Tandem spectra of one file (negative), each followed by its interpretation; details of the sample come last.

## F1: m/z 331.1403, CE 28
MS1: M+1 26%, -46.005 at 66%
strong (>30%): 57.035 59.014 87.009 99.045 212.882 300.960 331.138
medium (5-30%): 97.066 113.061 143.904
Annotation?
Ion formula probably C15H23O8-. This spectrum alone may not be enough to confirm it. tR 4.1 min.
Peak formulas, by exact mass: 331.138 C15H23O8- precursor | 113.061 C6H9O2- | 99.045 C5H7O2- | 97.066 C6H9O- | 87.009 C3H3O3- | 59.014 C2H3O2- | 57.035 C3H5O-

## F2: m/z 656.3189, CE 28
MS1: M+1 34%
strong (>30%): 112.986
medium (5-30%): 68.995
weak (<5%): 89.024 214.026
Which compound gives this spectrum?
Ion formula probably C30H52NNaO11P-. This ion alone may not settle the call. tR 4.1 min.
Peak formulas, by exact mass: 214.026 C6H10NNaO4P- | 112.986 C2H2NaO4- | 89.024 C3H5O3- | 68.995 CH2NaO2-

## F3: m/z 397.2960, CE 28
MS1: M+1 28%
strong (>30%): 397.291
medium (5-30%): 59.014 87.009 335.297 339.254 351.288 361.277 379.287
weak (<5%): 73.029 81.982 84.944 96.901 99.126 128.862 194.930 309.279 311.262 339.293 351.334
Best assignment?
Candidate ion formulas, none certain: C23H41O5- (score 0.97, explains 50%). Under C23H41O5-: peaks explained: 379.287 C23H39O4-, 361.277 C23H37O3-, 339.254 C20H35O4-, 335.297 C22H39O2-, 87.009 C3H3O3-, 73.029 C3H5O2-, 59.014 C2H3O2-. tR 4.1 min.

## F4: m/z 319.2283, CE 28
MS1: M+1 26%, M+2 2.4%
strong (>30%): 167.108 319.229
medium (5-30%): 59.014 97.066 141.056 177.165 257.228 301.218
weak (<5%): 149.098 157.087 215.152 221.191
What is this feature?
C20H31O3-; most likely C20H32O3 as [M-H]-. No structure assigned. tR 4.2 min.
Peak formulas, by exact mass: 319.229 C20H31O3- precursor | 301.218 C20H29O2- | 257.228 C19H29- | 221.191 C15H25O- | 177.165 C13H21- | 167.108 C10H15O2- | 157.087 C8H13O3- | 149.098 C10H13O- | 141.056 C7H9O3- | 97.066 C6H9O- | 59.014 C2H3O2-

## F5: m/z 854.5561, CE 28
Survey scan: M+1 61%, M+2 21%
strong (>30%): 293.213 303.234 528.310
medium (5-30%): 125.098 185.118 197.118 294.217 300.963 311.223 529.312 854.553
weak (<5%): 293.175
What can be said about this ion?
A weak lead: PS O-38:5, C44H78NO9P, [M+CH3COO]-. tR 4.2 min.
Peak formulas, by exact mass: 854.553 C46H81NO11P- precursor | 528.310 C27H47NO7P- | 311.223 C18H31O4- | 303.234 C20H31O2- | 293.213 C18H29O3- | 197.118 C11H17O3- | 185.118 C10H17O3- | 125.098 C8H13O-

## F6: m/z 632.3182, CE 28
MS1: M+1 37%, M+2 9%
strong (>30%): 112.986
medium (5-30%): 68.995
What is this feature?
Ion formula probably C28H52NNaO11P-. This ion alone may not settle the call. tR 4.2 min.
Peak formulas, by exact mass: 112.986 C2H2NaO4-

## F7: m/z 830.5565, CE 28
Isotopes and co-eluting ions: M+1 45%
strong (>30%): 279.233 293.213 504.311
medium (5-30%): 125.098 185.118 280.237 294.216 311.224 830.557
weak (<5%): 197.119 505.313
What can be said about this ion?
Ion formula probably C44H81NO11P-. tR 4.2 min.
Peak formulas, by exact mass: 830.557 C44H81NO11P- precursor | 504.311 C25H47NO7P- | 311.224 C18H31O4- | 293.213 C18H29O3- | 279.233 C18H31O2- | 197.119 C11H17O3- | 185.118 C10H17O3- | 125.098 C8H13O-

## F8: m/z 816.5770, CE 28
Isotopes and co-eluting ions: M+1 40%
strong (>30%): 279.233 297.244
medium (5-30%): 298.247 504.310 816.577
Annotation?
Ion formula probably C44H83NO10P-. tR 4.2 min.
Peak formulas, by exact mass: 816.577 C44H83NO10P- precursor | 504.310 C25H47NO7P- | 297.244 C18H33O3- | 279.233 C18H31O2-

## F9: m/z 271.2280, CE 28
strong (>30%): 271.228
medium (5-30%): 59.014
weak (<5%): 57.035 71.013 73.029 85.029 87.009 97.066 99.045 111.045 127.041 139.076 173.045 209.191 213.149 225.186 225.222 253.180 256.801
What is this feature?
Ion formula probably C16H31O3-. The spectrum may be mixed. tR 4.4 min.
Peak formulas, by exact mass: 271.228 C16H31O3- precursor | 225.222 C15H29O- | 225.186 C14H25O2- | 209.191 C14H25O- | 139.076 C8H11O2- | 111.045 C6H7O2- | 99.045 C5H7O2- | 97.066 C6H9O- | 87.009 C3H3O3- | 85.029 C4H5O2- | 73.029 C3H5O2- | 59.014 C2H3O2- | 57.035 C3H5O-

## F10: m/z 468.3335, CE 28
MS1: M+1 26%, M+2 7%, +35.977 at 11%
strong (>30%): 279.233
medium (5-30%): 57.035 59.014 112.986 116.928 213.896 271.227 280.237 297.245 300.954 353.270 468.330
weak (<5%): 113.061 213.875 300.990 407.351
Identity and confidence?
Candidate ion formulas, none certain: C26H46NO6- (score 0.85, explains 47%). Top candidate: [M-H]- of C26H47NO6. Under C26H46NO6-: fragment formulas: 353.270 C21H37O4-, 297.245 C18H33O3-, 279.233 C18H31O2-, 113.061 C6H9O2-, 59.014 C2H3O2-, 57.035 C3H5O-. tR 4.4 min.

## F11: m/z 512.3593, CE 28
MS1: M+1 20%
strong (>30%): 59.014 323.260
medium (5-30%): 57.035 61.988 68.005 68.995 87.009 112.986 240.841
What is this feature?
Ion formula probably C28H50NO7-. tR 4.6 min.
Peak formulas, by exact mass: 323.260 C20H35O3- | 87.009 C3H3O3- | 59.014 C2H3O2- | 57.035 C3H5O-

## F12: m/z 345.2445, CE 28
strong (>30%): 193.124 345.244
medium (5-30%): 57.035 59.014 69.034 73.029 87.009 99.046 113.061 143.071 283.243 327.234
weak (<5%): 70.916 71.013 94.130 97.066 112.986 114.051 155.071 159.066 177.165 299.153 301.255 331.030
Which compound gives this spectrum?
A weak lead: FA 22:5;O, C22H34O3, [M-H]-. The spectrum may be mixed. tR 4.6 min.
Peak formulas, by exact mass: 345.244 C22H33O3- precursor | 327.234 C22H31O2- | 301.255 C21H33O- | 283.243 C21H31- | 193.124 C12H17O2- | 177.165 C13H21- | 155.071 C8H11O3- | 143.071 C7H11O3- | 113.061 C6H9O2- | 99.046 C5H7O2- | 97.066 C6H9O- | 87.009 C3H3O3- | 73.029 C3H5O2- | 71.013 C3H3O2- | 59.014 C2H3O2- | 57.035 C3H5O-

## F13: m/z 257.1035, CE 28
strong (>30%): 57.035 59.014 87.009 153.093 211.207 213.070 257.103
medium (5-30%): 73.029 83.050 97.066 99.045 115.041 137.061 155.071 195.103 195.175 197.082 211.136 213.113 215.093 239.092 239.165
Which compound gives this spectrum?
The ion is C12H17O6-. The spectrum may be mixed. tR 4.7 min.
Peak formulas, by exact mass: 257.103 C12H17O6- precursor | 215.093 C10H15O5- | 213.113 C11H17O4- | 197.082 C10H13O4- | 195.103 C11H15O3- | 155.071 C8H11O3- | 153.093 C9H13O2- | 137.061 C8H9O2- | 115.041 C5H7O3- | 99.045 C5H7O2- | 97.066 C6H9O- | 87.009 C3H3O3- | 83.050 C5H7O- | 73.029 C3H5O2- | 59.014 C2H3O2- | 57.035 C3H5O-

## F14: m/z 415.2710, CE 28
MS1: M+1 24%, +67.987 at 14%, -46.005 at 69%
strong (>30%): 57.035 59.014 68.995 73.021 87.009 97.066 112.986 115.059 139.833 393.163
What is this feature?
Ion formula probably C22H39O7-. tR 4.7 min.

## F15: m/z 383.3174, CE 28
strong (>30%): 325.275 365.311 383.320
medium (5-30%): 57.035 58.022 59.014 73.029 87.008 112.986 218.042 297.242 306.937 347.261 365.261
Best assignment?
Fragments with one fitting formula: 87.008 C3H3O3-, 59.014 C2H3O2-, 57.035 C3H5O-. The spectrum may be mixed. tR 4.7 min.

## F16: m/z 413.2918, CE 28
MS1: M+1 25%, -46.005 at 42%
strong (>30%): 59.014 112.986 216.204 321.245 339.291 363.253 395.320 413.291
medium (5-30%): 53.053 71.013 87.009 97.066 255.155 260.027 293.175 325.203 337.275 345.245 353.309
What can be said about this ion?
Ion formula probably C23H41O6-. tR 4.8 min.
Peak formulas, by exact mass: 413.291 C23H41O6- precursor | 363.253 C22H35O4- | 345.245 C22H33O3- | 339.291 C21H39O3- | 337.275 C21H37O3- | 325.203 C18H29O5- | 321.245 C20H33O3- | 97.066 C6H9O- | 87.009 C3H3O3- | 71.013 C3H3O2- | 59.014 C2H3O2-

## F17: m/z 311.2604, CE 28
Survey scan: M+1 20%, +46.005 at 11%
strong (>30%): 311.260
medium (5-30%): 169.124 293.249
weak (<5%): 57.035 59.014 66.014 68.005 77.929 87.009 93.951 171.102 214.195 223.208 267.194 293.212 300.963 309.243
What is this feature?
C19H35O3-; most likely C19H36O3 as [M-H]-. No structure assigned. tR 4.9 min.
Peak formulas, by exact mass: 311.260 C19H35O3- precursor | 293.249 C19H33O2- | 171.102 C9H15O3- | 169.124 C10H17O2- | 87.009 C3H3O3- | 59.014 C2H3O2- | 57.035 C3H5O-

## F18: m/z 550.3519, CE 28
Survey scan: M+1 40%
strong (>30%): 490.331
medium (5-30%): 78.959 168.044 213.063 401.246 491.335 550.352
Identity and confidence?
A weak lead: LPC O-18:2, C26H52NO6P, [M+HCOO]-. tR 5.0 min.
Peak formulas, by exact mass: 550.352 C27H53NO8P- precursor | 490.331 C25H49NO6P- | 401.246 C21H38O5P- | 168.044 C4H11NO4P- | 78.959 O3P-

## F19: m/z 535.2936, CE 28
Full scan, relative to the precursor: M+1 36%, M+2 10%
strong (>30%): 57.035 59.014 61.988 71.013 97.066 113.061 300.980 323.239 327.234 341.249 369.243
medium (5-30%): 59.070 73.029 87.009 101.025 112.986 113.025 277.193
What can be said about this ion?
Fragments with one fitting formula: 113.061 C6H9O2-, 113.025 C5H5O3-, 101.025 C4H5O3-, 97.066 C6H9O-, 87.009 C3H3O3-, 71.013 C3H3O2-, 59.014 C2H3O2-, 57.035 C3H5O-. Candidate ion formulas, none certain: C30H39N4O5- (score 0.29, explains 86%). tR 5.0 min.

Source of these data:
Species: Mus musculus
MS platform: Thermo Q Exactive HF hybrid Orbitrap
Preparation in this study: Liver homogenised in PBS, SPLASH internal standards, Bligh-Dyer extraction, resuspended in methanol:chloroform 9:1; Vanquish UHPLC with Q Exactive HF, data-dependent acquisition, positive and negative ESI.
Study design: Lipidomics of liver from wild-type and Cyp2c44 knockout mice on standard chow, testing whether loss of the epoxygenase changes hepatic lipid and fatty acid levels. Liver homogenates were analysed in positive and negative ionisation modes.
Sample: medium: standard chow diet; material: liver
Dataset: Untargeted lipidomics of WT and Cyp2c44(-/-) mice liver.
